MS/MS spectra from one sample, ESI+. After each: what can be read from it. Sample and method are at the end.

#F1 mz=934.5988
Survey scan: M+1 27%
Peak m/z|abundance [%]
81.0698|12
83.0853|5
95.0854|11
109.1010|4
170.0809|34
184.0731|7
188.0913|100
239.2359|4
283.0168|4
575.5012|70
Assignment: Small ions: 170.0809 C8H12NO3+, 95.0854 C7H11+, 81.0698 C6H9+. Formula: undetermined. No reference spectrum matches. RT 932 s. Collision energy 27.5.

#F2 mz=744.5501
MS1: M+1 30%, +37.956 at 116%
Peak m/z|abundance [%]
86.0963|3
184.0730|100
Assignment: C41H79NO8P+; most likely C41H78NO8P as [M+H]+. No structure assigned. Likely class: Glycerophospholipids. RT 931 s. Collision energy 27.5.

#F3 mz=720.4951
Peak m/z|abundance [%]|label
86.0962|3|
184.0729|100|
185.0765|12|
385.2725|4|C25H37O3+
Assignment: Ion formula probably C41H71NO7P+. A better scan would help confirm this. The spectrum may be mixed. RT 932 s. Collision energy 27.5.

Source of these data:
MS platform: Thermo Q Exactive Orbitrap
Run details: method: positive mode; run type: pooled QC; sample source: Heart; chromatography: Reversed phase; Imtakt Cadenza CD-C18 (150 x 2.1mm, 3um); material: Heart; genotype: WT
Data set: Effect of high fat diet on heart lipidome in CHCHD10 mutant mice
